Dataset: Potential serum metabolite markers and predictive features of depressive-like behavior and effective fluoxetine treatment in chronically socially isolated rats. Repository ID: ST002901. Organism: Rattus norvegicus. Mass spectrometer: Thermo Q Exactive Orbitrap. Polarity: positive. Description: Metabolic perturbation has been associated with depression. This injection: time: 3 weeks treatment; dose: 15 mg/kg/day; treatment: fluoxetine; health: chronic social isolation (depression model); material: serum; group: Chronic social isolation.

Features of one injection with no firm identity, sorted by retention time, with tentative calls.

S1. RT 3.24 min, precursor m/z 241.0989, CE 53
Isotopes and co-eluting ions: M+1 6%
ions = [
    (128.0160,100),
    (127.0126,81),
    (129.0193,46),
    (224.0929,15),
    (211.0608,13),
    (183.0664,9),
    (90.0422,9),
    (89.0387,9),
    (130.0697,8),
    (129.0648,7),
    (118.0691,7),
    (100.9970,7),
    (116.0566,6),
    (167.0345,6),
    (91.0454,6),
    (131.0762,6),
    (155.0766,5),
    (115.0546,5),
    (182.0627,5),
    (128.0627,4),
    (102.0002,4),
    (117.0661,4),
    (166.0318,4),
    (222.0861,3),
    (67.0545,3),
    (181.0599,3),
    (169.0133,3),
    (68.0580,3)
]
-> Ion formula probably C11H15N2O4+. What was isolated is the M+2 isotope of that ion.

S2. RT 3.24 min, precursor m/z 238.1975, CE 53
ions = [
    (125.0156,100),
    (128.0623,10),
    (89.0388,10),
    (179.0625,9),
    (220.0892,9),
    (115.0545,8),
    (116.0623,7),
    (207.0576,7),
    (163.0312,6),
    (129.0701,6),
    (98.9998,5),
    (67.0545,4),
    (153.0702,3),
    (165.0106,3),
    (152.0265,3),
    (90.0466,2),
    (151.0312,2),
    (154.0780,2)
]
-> Formula: undetermined. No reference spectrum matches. The spectrum may be mixed.

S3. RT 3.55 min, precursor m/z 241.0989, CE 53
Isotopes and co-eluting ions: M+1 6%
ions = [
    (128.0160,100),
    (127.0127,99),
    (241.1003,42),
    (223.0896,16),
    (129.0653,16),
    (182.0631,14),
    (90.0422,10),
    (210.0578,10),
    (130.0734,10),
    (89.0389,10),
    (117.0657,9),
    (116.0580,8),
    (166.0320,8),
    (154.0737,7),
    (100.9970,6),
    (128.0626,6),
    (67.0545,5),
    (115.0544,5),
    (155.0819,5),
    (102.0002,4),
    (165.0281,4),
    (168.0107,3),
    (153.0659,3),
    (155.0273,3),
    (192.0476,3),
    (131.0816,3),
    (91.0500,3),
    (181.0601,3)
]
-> Neutral losses: H2O to 223.0896, CH5N to 210.0578. Ion formula probably C11H15N2O4+. What was isolated is the M+2 isotope of that ion.

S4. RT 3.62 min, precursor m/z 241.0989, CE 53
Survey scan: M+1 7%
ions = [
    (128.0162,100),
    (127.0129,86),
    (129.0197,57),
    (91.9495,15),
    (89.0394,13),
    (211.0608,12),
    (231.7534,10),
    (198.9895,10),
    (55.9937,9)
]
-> Ion formula probably C11H15N2O4+. What was isolated is the M+2 isotope of that ion.

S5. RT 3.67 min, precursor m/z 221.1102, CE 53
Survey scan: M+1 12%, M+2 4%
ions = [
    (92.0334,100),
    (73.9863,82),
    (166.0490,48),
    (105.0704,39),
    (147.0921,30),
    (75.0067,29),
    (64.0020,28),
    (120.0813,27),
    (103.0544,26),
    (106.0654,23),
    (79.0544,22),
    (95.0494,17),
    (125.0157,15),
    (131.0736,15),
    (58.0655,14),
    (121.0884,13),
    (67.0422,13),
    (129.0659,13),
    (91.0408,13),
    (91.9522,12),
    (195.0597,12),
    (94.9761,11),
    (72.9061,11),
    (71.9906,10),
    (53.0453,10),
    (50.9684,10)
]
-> Fragment formulas: 147.0921 C9H11N2+, 105.0704 C8H9+. Ion formula C12H17N2S+; adduct and structure open. Much of the strong signal is not assigned to this ion.

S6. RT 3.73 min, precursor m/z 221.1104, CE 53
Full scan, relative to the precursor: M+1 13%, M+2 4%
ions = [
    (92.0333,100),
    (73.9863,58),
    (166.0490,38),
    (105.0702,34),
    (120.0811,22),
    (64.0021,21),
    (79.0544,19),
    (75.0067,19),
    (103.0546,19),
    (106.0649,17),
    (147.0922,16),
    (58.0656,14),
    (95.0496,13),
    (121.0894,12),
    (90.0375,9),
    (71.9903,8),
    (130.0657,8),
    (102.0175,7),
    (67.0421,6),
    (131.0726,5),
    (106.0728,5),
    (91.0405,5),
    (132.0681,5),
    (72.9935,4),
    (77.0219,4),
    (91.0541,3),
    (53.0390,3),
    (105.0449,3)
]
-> Main product ions: 120.0811 C8H10N+, 105.0702 C8H9+, 79.0544 C6H7+. Ion formula C12H17N2S+; adduct and structure open. Much of the strong signal is not assigned to this ion.

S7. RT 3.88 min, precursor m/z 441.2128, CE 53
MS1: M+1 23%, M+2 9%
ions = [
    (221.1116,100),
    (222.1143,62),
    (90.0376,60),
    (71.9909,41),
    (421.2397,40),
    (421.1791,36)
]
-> Ion formula probably C24H33N4S2+. A better scan would help confirm this. Estimated probability 0.80.

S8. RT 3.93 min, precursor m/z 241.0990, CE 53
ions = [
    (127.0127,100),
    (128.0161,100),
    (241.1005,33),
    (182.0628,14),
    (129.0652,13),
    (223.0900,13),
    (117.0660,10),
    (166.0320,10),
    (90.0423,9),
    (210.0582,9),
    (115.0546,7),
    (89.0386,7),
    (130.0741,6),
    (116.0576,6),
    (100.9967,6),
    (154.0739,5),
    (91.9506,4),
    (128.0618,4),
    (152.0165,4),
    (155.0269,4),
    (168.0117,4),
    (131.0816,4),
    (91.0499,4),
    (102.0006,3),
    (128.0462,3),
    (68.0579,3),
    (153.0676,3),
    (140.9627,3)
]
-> Neutral losses: H2O to 223.0900. Ion formula probably C11H15N2O4+. What was isolated is the M+2 isotope of that ion.

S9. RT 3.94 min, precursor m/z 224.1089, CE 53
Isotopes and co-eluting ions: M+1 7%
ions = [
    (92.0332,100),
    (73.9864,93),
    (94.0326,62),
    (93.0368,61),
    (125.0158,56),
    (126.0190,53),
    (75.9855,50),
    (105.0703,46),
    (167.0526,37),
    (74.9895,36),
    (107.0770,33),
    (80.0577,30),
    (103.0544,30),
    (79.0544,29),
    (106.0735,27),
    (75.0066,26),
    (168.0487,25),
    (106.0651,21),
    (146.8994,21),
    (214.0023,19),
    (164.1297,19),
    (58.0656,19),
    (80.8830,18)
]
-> Formula: undetermined. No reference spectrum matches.

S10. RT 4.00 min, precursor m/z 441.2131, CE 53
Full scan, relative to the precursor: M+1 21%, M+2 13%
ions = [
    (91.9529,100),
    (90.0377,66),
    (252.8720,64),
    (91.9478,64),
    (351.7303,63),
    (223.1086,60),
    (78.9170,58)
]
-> Ion formula C24H33N4S2+; adduct and structure open. Another ion of the same compound would help confirm this. Much of the strong signal is not assigned to this ion.

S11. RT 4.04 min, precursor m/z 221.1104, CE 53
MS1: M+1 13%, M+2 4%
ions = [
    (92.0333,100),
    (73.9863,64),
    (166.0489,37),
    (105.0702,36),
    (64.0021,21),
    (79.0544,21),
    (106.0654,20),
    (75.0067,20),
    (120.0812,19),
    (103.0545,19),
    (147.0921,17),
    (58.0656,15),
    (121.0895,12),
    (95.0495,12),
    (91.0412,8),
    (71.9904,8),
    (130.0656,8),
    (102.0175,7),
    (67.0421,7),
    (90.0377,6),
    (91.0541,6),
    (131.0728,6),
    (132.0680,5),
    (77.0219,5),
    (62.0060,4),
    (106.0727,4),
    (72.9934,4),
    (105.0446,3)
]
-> Peaks explained: 120.0812 C8H10N+, 106.0654 C7H8N+, 105.0702 C8H9+, 79.0544 C6H7+. Ion formula C12H17N2S+; adduct and structure open. Much of the strong signal is not assigned to this ion.

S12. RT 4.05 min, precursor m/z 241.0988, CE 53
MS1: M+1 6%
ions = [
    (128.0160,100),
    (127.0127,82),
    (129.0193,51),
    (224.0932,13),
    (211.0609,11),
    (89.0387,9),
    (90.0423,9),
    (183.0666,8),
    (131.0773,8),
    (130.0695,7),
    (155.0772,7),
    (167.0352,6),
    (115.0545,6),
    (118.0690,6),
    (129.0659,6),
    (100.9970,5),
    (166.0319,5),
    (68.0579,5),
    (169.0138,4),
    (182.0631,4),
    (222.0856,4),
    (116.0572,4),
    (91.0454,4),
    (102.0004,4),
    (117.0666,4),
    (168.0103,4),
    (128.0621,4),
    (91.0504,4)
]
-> Ion formula probably C11H15N2O4+. What was isolated is the M+2 isotope of that ion.

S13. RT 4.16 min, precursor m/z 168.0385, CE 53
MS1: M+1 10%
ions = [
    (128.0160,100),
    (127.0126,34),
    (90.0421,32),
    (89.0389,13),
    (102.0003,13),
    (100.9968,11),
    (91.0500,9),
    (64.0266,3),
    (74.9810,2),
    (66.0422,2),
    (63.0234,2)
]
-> Ion formula C9H9ClN+; adduct and structure open. What was isolated is the M+2 isotope of that ion.

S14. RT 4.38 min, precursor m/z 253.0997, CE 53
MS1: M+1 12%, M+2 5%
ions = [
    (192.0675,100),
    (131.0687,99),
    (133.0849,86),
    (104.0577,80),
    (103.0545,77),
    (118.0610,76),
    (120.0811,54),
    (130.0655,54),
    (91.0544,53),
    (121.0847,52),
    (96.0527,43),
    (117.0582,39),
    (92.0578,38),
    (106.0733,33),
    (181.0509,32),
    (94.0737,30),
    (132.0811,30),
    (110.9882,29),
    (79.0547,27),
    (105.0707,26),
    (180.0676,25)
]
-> Ion formula C12H17N2O2S+; adduct and structure open. A better scan would help confirm this.

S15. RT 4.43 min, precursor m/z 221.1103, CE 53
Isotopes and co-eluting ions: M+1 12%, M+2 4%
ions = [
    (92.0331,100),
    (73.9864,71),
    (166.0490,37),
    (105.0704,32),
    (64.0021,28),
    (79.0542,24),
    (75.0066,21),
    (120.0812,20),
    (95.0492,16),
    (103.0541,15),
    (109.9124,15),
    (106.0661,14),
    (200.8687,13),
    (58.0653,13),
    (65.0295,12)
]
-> Peaks explained: 120.0812 C8H10N+, 105.0704 C8H9+, 79.0542 C6H7+. Ion formula C12H17N2S+; adduct and structure open. Much of the strong signal is not assigned to this ion.

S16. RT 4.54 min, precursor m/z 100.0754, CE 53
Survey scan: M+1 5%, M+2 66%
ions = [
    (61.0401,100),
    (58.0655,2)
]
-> Ion formula probably C5H10NO+. Much of the strong signal is not assigned to this ion.

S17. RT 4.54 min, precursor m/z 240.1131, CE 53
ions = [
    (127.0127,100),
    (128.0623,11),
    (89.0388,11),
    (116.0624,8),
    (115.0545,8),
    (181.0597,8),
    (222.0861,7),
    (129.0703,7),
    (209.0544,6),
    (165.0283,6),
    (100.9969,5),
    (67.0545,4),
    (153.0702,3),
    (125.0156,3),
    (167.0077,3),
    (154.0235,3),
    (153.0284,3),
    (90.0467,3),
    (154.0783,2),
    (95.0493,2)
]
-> Formula: undetermined. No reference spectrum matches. The spectrum may be mixed.

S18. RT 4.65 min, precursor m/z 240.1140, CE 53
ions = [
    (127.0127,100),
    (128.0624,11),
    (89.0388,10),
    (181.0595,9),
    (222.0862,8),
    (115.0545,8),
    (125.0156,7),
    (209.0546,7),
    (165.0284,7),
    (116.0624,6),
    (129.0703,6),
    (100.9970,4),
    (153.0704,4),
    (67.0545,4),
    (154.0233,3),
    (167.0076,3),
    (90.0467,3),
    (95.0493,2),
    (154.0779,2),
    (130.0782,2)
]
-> Formula: undetermined. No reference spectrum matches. The spectrum may be mixed.

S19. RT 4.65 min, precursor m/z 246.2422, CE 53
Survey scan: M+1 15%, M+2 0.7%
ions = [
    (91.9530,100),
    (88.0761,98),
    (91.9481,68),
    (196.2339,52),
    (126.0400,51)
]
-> Ion formula C14H32NO2+; adduct and structure open. Much of the strong signal is not assigned to this ion.
